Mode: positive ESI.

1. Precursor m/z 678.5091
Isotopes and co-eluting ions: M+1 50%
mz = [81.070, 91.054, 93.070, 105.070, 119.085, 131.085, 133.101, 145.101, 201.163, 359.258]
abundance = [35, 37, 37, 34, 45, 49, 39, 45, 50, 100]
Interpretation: Ion formula probably C43H68NO5+. It comes off at 10.3 min. CE 30.
Annotated peaks: 81.070 C6H9+; 91.054 C7H7+; 93.070 C7H9+; 105.070 C8H9+; 119.085 C9H11+; 131.085 C10H11+; 133.101 C10H13+; 145.101 C11H13+; 201.163 C15H21+; 359.258 C23H35O3+

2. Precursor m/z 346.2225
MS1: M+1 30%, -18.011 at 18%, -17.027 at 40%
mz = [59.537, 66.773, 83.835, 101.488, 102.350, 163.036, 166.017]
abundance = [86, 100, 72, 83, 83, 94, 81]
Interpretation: Ion formula probably C17H32NO6+. This scan alone may not settle the call. Much of the strong signal is not assigned to this ion. It comes off at 10.3 min. CE 30.

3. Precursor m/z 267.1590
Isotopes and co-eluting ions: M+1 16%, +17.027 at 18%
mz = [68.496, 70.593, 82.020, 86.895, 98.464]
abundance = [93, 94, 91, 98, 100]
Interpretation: The ion is C15H23O4+. This scan alone may not settle the call. Much of the strong signal is not assigned to this ion. It comes off at 10.3 min. CE 30.

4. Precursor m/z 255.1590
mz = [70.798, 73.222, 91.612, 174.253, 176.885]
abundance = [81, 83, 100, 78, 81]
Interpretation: Ion formula probably C14H23O4+. This scan alone may not settle the call. Much of the strong signal is not assigned to this ion. The spectrum may be mixed. It comes off at 10.3 min. CE 30.

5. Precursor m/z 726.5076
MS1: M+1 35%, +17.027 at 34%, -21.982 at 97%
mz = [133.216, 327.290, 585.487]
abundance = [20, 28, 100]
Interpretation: The ion is C40H73NO8P+. Likely class: Glycerophospholipids. This scan alone may not settle the call. It comes off at 10.3 min. CE 30.
Annotated peaks: 327.290 C20H39O3+; 585.487 C38H65O4+

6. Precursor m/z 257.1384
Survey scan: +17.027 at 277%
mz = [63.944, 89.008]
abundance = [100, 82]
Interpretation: Ion formula probably C13H21O5+. Another ion of the same compound would help confirm this. It comes off at 10.3 min. CE 30.

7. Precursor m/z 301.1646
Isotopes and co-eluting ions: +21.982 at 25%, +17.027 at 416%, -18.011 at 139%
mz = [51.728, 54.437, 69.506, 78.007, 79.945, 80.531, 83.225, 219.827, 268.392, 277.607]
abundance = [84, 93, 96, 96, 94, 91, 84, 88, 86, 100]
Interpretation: Ion formula probably C15H25O6+. Another ion of the same compound would help confirm this. Much of the strong signal is not assigned to this ion. It comes off at 10.3 min. CE 30.

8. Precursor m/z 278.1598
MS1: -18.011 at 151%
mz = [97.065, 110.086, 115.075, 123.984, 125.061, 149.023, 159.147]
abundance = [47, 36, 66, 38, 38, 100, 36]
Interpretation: Ion formula probably C12H24NO6+. It comes off at 10.3 min. CE 30.
Annotated peaks: 97.065 C6H9O+; 115.075 C6H11O2+; 149.023 C8H5O3+

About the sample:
MS platform: Thermo Orbitrap ID-X Tribrid
Method: positive mode lipidomics, C18
Run type: pooled QC
Run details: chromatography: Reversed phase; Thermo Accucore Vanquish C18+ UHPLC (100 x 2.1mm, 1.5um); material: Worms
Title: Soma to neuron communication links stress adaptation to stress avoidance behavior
